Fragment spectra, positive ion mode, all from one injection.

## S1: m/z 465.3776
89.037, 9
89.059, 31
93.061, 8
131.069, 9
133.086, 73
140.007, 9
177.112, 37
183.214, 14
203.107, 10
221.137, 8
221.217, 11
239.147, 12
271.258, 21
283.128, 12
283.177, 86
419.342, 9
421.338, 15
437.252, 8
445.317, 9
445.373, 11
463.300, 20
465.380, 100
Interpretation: Best ion formula, uncertain: C25H53O7+. RT 406 s.
Chance of each structure for C25H52O7 [M+H]+: CCCCCCCCCCCCCOCCOCCOCCOCCOCCOCCO 37% | CCCCCCCCC(CCCC)OCCOCCOCCOCCOCCOCCO 5% | CC(C)CCCCCCCCCCOCCOCCOCCOCCOCCOCCO 4% | CCCCCCCC(CCCCC)OCCOCCOCCOCCOCCOCCO 3% | CCCCCCC(CCCCC)COCCOCCOCCOCCOCCOCCO 3% | not listed 48%
Peak assignments: m/z 89.037 C7H5+ | m/z 131.069 C6H11O3+ | m/z 239.147 C10H23O6+ | m/z 283.177 C12H27O7+ | m/z 465.380 precursor

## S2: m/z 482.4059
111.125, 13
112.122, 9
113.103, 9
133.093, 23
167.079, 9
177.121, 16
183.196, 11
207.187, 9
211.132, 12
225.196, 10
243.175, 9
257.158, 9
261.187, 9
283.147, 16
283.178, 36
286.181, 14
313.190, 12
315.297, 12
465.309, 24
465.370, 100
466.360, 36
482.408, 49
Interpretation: Best ion formula, uncertain: C25H56NO7+. A better scan would help confirm this. RT 407 s.

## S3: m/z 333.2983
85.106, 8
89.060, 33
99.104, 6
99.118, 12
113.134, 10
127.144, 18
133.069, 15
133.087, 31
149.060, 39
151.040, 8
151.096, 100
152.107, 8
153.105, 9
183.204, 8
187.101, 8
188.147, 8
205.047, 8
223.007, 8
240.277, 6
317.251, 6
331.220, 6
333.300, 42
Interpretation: Ion C19H41O4+, likely [M+H]+ of C19H40O4; structure open. A better scan would help confirm this. RT 408 s.
Chance of each structure for C19H40O4 [M+H]+: 2-[2-(2-tridecoxyethoxy)ethoxy]ethanol, CCCCCCCCCCCCCOCCOCCOCCO 32% | 2-[2-(2-tridecan-5-yloxyethoxy)ethoxy]ethanol, CCCCCCCCC(CCCC)OCCOCCOCCO 3% | 2-[2-[2-(2-pentyloctoxy)ethoxy]ethoxy]ethanol, CCCCCCC(CCCCC)COCCOCCOCCO 3% | 2-[2-(2-tridecan-6-yloxyethoxy)ethoxy]ethanol, CCCCCCCC(CCCCC)OCCOCCOCCO 3% | not listed 59%
Peak assignments: m/z 99.118 C7H15+ | m/z 113.134 C8H17+ | m/z 151.096 C6H15O4+ | m/z 333.300 precursor

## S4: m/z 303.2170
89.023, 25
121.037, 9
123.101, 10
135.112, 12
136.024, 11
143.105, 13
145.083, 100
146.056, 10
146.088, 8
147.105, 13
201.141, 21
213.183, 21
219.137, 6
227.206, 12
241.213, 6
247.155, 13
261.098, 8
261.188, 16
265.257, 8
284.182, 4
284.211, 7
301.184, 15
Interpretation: Composition C16H31O5+; not identified further. A better scan would help confirm this. Much of the strong signal is not assigned to this ion. RT 408 s.

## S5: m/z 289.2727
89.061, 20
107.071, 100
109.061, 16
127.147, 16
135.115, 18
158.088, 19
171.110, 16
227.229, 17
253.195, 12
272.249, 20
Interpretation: Ion C17H37O3+, likely [M+H]+ of C17H36O3; structure open. A better scan would help confirm this. RT 409 s.
Chance of each structure for C17H36O3 [M+H]+: 2-(2-tridecoxyethoxy)ethanol, CCCCCCCCCCCCCOCCOCCO 10% | not listed 90%
Peak assignments: m/z 107.071 C4H11O3+ | m/z 127.147 C9H19+ | m/z 135.115 C10H15+

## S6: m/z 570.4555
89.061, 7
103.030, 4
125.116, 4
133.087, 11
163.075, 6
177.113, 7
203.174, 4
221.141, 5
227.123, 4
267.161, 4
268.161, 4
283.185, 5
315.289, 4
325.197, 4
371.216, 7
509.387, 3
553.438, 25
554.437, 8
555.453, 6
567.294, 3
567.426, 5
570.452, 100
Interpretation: Composition C29H64NO9+; not identified further. A better scan would help confirm this. RT 409 s.

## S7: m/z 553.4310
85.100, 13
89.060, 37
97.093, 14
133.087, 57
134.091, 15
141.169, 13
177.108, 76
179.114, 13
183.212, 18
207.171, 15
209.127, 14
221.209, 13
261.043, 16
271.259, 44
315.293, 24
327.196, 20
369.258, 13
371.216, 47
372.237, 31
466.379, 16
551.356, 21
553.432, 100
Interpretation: Composition C29H61O9+; not identified further. A better scan would help confirm this. Much of the strong signal is not assigned to this ion. RT 409 s.

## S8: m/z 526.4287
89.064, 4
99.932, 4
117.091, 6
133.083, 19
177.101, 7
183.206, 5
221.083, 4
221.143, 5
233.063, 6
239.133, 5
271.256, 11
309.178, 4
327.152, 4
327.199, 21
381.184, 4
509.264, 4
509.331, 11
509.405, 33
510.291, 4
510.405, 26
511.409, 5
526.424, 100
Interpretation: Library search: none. No confident formula. Mass differences fit NH3 to 509.405. RT 410 s.

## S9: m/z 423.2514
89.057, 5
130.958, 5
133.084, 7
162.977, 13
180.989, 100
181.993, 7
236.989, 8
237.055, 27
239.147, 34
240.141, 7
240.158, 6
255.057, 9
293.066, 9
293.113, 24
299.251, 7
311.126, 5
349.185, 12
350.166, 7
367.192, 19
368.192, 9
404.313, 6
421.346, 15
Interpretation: [M+H]+ of C20H39O7P; best candidate, uncertain: dibutyl 2-dibutoxyphosphorylbutanedioate, CCCCOC(=O)CC(C(=O)OCCCC)P(=O)(OCCCC)OCCCC. RT 410 s.
Chance of each structure for C20H39O7P [M+H]+: dibutyl 2-dibutoxyphosphorylbutanedioate, CCCCOC(=O)CC(C(=O)OCCCC)P(=O)(OCCCC)OCCCC 59% | (1,4-dioctoxy-1,4-dioxobutan-2-yl)phosphonic acid, CCCCCCCCOC(=O)CC(C(=O)OCCCCCCCC)P(=O)(O)O 9% | 2-dioctoxyphosphorylbutanedioic acid, CCCCCCCCOP(=O)(OCCCCCCCC)C(CC(=O)O)C(=O)O 4% | not listed 28%
Peak assignments: m/z 133.084 C6H13O3+ | m/z 180.989 C4H6O6P+ | m/z 237.055 C8H14O6P+ | m/z 293.113 C12H22O6P+ | m/z 311.126 C12H24O7P+ | m/z 367.192 C16H32O7P+ loss of C4H8

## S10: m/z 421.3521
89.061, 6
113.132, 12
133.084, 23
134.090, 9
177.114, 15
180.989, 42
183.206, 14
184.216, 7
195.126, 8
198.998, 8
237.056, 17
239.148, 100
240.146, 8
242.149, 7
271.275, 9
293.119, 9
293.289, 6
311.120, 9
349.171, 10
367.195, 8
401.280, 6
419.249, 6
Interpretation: Ion C23H49O6+, likely [M+H]+ of C23H48O6; structure open. A better scan would help confirm this. RT 412 s.
Chance of each structure for C23H48O6 [M+H]+: 2-[2-[2-[2-(2-tridecoxyethoxy)ethoxy]ethoxy]ethoxy]ethanol, CCCCCCCCCCCCCOCCOCCOCCOCCOCCO 27% | CCCCCCCC(CCCCC)OCCOCCOCCOCCOCCO 4% | CCCCCCCOCCOCCOCCOCCOCCOCCCCCC 3% | CCCCCCCCOCCOCCOCCOCCOCCOCCCCC 3% | CCCCCCCCC(CCCC)OCCOCCOCCOCCOCCO 3% | not listed 60%
Peak assignments: m/z 113.132 C8H17+ | m/z 239.148 C10H23O6+

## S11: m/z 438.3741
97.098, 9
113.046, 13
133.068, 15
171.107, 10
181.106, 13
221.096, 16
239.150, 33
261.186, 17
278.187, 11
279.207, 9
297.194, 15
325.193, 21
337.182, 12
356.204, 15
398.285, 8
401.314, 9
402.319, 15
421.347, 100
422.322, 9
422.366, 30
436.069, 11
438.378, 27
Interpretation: Best ion formula, uncertain: C23H52NO6+. A better scan would help confirm this. RT 414 s.

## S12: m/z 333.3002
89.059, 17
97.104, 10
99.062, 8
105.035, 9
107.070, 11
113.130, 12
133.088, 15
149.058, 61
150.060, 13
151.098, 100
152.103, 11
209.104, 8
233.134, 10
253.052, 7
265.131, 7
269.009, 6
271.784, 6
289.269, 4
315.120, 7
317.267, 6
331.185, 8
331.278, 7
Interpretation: Ion C19H41O4+, likely [M+H]+ of C19H40O4; structure open. A better scan would help confirm this. RT 414 s.
Chance of each structure for C19H40O4 [M+H]+: 2-[2-(2-tridecoxyethoxy)ethoxy]ethanol, CCCCCCCCCCCCCOCCOCCOCCO 37% | 2-[2-[2-(11-methyldodecoxy)ethoxy]ethoxy]ethanol, CC(C)CCCCCCCCCCOCCOCCOCCO 4% | not listed 59%
Peak assignments: m/z 107.070 C4H11O3+ | m/z 151.098 C6H15O4+ | m/z 317.267 C18H37O4+ loss of CH4

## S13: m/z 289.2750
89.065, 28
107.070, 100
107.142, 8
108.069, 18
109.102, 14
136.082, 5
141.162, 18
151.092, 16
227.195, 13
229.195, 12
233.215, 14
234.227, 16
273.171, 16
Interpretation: Composition C17H37O3+; not identified further. A better scan would help confirm this. RT 416 s.

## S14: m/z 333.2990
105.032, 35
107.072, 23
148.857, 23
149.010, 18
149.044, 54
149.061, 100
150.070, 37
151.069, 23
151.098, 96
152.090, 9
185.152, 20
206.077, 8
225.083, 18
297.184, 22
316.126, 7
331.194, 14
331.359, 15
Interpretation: Composition C19H41O4+; not identified further. A better scan would help confirm this. RT 416 s.

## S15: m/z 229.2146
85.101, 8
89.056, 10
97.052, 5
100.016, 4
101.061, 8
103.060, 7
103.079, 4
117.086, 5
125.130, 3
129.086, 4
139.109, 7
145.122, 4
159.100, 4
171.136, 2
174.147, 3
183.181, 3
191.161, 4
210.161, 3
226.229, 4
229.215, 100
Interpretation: Composition C14H29O2+; not identified further. A better scan would help confirm this. RT 416 s.

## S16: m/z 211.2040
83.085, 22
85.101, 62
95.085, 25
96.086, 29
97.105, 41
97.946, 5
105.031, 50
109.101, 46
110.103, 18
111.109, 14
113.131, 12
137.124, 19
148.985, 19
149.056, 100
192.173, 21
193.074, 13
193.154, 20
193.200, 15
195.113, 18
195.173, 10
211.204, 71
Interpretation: Composition C14H27O+; not identified further. A better scan would help confirm this. Much of the strong signal is not assigned to this ion. RT 419 s.

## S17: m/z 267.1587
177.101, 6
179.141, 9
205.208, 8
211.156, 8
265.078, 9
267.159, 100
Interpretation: Best ion formula, uncertain: C15H23O4+. A better scan would help confirm this. RT 422 s.

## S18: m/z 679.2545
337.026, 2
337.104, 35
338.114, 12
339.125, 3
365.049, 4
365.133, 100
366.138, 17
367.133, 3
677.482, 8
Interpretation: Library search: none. Formula candidates: C40H39O10+ 0.22. RT 427 s.

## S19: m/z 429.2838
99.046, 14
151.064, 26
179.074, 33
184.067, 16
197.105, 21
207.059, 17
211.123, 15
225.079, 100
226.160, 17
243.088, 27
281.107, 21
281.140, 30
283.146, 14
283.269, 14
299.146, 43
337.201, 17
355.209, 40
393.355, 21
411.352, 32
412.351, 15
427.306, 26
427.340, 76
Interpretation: Best ion formula, uncertain: C23H41O7+. A better scan would help confirm this. Much of the strong signal is not assigned to this ion. RT 428 s.

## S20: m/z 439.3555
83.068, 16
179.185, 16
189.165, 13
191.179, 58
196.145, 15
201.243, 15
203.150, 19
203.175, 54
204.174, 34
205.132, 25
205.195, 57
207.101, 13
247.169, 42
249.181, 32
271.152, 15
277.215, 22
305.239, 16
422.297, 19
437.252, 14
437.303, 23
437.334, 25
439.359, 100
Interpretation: Best ion formula, uncertain: C30H47O2+. Much of the strong signal is not assigned to this ion. RT 430 s.

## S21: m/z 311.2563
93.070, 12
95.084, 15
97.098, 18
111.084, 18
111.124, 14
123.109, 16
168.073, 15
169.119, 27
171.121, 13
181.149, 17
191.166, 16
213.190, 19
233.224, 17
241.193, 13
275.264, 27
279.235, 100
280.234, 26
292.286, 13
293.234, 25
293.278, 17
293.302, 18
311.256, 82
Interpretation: Composition C19H35O3+; not identified further. A better scan would help confirm this. Much of the strong signal is not assigned to this ion. RT 434 s.

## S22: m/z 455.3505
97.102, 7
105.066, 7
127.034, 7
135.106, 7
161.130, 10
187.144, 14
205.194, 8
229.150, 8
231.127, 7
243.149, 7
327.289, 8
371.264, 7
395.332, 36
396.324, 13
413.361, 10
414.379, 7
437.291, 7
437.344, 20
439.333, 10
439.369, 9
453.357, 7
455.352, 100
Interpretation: Best ion formula, uncertain: C30H47O3+. RT 434 s.

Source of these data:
Source given for the study: environmental samples
Mass spectrometer: maXis
This injection: treatment: cadaver decomposition; material: soil swab near human cadaver; method: reverse phase C18, positive ESI, maXis II; setting: temperate forest facility
Data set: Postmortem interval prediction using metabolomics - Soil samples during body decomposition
